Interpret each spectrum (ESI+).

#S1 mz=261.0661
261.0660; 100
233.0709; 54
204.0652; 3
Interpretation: Precursor loses CO to 233.0709. Tentative composition C16H9N2O2+. tR 6.9 min.

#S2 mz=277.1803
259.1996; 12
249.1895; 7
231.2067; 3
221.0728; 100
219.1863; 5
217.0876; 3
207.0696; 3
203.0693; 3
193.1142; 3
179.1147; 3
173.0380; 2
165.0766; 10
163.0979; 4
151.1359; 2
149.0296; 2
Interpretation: Ion formula C17H25O3+; adduct and structure open. A better scan would help confirm this. Much of the strong signal is not assigned to this ion. tR 9.5 min.

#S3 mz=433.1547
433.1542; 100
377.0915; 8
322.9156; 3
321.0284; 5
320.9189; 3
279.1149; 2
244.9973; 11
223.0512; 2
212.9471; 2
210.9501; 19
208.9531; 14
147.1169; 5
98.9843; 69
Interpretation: Precursor loses C4H8 to 377.0915. Small ions: 147.1169 C11H15+. tR 8.4 min.

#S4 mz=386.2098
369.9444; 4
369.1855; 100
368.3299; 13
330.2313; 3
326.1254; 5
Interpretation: Tentative formulas, best first: C18H32N3O4S+ (38% of fragment height). tR 9.3 min.

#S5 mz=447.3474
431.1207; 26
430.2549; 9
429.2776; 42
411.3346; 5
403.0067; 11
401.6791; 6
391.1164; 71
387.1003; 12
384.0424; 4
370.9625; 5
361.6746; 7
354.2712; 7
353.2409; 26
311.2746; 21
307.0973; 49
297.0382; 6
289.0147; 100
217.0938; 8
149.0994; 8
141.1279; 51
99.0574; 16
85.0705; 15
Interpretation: Fragment formulas: 311.2746 C23H35+, 141.1279 C9H17O+. Tentative composition C28H47O4+. Much of the strong signal is not assigned to this ion. tR 10.0 min.

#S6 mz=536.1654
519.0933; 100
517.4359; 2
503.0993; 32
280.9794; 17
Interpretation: Likely siloxane background ion. A better scan would help confirm this. tR 7.6 min.

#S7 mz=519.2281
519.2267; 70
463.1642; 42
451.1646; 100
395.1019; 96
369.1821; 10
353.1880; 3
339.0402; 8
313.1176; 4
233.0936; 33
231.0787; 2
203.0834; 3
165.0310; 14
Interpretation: Precursor loses C4H8 to 463.1642, C5H8 to 451.1646. Main product ions: 463.1642 C20H33O8P2+, 451.1646 C19H33O8P2+, 395.1019 C15H25O8P2+. Tentative composition C24H41O8P2+. tR 9.7 min.
Candidates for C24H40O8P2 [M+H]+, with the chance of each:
CC1(C)COP(=O)(Oc2cc(C(C)(C)C)c(OP3(=O)OCC(C)(C)CO3)cc2C(C)(C)C)OC1 (in silico): 15%
other: 85%

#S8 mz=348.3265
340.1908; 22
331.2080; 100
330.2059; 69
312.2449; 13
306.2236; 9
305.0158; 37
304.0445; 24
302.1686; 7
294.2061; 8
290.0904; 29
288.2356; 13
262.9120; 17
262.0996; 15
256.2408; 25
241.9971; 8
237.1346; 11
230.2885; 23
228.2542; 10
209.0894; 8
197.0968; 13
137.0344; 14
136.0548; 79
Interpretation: Ion formula C23H42NO+; adduct and structure open. A better scan would help confirm this. tR 7.5 min.

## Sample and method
Species: Homo sapiens
Acquired on: LTQ Orbitrap Velos
Preparation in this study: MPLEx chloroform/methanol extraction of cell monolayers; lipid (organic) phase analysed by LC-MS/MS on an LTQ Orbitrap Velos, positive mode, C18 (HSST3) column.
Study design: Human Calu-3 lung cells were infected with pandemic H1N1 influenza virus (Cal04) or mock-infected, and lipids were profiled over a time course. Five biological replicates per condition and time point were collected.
This injection: material: cultured lung cells, lipid extract; treatment: mock infection; time: 12 h; strain: Calu-3; method: lipidomics LC-MS/MS, positive mode, C18 column, LTQ Orbitrap Velos; extract: MPLEx chloroform/methanol, organic phase (lipids)
Data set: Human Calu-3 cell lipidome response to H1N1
